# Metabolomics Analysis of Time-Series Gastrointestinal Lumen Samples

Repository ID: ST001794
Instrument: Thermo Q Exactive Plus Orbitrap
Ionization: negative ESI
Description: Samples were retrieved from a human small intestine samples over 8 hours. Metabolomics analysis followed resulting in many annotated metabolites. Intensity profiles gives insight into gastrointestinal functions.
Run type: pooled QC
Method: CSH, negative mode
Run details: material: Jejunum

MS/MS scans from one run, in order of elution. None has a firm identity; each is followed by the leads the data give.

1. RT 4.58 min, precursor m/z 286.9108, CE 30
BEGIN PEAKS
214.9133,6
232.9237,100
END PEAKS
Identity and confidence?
Likely inorganic or metal-containing ion. This scan alone may not settle the call. Confidence 0.78.

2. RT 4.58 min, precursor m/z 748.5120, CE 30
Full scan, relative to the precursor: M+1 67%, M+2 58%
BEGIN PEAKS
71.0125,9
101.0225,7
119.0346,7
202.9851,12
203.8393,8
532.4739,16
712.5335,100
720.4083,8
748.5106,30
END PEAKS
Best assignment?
Probably HexCer 34:2;O3, C40H75NO9, as [M+Cl]-. This scan alone may not settle the call. Confidence 0.82.
Peak assignments: m/z 71.0125 C3H3O2- | m/z 119.0346 C4H7O4- | m/z 532.4739 C36H65Cl-• | m/z 712.5335 C40H74NO9- | m/z 748.5106 C40H75ClNO9- precursor

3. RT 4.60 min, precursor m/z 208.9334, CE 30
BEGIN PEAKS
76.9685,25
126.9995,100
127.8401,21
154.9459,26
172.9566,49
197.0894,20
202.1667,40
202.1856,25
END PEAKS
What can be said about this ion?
Likely inorganic or metal-containing ion. Confidence 0.80.

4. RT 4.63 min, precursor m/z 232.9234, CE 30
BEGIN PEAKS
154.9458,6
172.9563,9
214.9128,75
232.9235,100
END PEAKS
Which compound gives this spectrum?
Likely inorganic or metal-containing ion. Confidence 0.80.

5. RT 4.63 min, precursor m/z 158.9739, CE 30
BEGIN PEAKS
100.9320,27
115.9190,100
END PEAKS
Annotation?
Likely inorganic or metal-containing ion. Confidence 0.80.

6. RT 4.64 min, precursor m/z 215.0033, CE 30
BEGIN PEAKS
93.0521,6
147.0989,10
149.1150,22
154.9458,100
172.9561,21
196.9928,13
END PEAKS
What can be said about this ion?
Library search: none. Tentative formulas, best first: C10H9Cl2O- 0.42. The spectrum may be mixed.

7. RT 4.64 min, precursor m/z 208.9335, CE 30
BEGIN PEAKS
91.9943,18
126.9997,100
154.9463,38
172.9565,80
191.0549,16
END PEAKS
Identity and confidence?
Likely inorganic or metal-containing ion. This scan alone may not settle the call. Confidence 0.78.

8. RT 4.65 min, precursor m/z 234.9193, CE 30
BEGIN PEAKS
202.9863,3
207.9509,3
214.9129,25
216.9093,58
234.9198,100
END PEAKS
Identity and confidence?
Likely inorganic or metal-containing ion. This scan alone may not settle the call. Confidence 0.78.

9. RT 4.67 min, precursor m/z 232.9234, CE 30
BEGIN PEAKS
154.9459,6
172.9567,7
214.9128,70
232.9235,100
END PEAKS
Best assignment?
Likely inorganic or metal-containing ion. Confidence 0.80.

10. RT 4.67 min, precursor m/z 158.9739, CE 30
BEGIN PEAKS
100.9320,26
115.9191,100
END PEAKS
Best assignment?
Likely inorganic or metal-containing ion. Confidence 0.80.

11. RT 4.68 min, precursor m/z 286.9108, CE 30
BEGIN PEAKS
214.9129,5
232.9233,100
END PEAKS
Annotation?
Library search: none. Tentative formulas, best first: C10H5BrClO3- 0.56. Top candidate: [M-H]- of C10H6BrClO3.

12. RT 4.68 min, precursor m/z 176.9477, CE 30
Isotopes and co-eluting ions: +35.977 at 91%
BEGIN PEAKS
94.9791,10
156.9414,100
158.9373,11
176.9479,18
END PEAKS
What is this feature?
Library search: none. No confident formula. Precursor loses H2O to 158.9373, HF to 156.9414.

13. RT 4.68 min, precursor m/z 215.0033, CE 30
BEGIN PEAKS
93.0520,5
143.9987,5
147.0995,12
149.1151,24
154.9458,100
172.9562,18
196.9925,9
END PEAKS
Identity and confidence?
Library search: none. Tentative formulas, best first: C10H9Cl2O- 0.63. Top candidate: [M-H]- of C10H10Cl2O. Under C10H9Cl2O-: fragments: 196.9925 C10H7Cl2-, 172.9562 C7H3Cl2O-. The spectrum may be mixed.

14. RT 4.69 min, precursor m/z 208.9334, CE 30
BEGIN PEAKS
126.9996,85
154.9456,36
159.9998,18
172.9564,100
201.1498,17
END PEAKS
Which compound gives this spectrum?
Likely inorganic or metal-containing ion. This scan alone may not settle the call. Confidence 0.78.

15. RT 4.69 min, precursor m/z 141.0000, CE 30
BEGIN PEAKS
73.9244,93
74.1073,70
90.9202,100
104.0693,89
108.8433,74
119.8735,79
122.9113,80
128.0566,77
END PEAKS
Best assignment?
Likely inorganic or metal-containing ion. Confidence 0.65. The spectrum may be mixed.

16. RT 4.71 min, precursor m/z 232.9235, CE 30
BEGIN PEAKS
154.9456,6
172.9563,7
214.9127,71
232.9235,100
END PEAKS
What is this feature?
Likely inorganic or metal-containing ion. Confidence 0.80.

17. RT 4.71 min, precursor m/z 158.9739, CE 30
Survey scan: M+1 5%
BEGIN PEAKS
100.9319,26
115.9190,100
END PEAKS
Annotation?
Likely inorganic or metal-containing ion. Confidence 0.80.

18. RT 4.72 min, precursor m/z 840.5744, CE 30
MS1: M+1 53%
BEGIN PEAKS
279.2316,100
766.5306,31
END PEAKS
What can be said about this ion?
Probably PS 40:3, C46H84NO10P, as [M-H]-. Confidence 0.82.
Peak assignments: m/z 279.2316 C18H31O2-

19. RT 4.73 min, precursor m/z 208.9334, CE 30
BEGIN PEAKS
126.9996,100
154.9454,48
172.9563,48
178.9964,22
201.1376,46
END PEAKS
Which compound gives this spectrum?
Likely inorganic or metal-containing ion. This scan alone may not settle the call. Confidence 0.78.

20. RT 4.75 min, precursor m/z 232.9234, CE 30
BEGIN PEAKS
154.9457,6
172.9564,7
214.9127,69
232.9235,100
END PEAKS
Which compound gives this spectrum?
Likely inorganic or metal-containing ion. Confidence 0.80.

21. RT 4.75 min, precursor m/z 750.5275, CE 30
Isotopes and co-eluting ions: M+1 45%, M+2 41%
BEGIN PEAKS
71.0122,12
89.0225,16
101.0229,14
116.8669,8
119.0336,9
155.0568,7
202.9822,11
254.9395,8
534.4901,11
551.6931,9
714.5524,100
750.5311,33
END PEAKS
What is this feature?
Best ion formula, uncertain: C39H77NO10P-. This scan alone may not settle the call. Some main peaks are unassigned, so the spectrum may be mixed.

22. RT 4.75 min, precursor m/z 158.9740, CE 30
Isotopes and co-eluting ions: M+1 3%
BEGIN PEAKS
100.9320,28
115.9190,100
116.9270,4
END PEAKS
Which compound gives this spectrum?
Likely inorganic or metal-containing ion. Confidence 0.80.
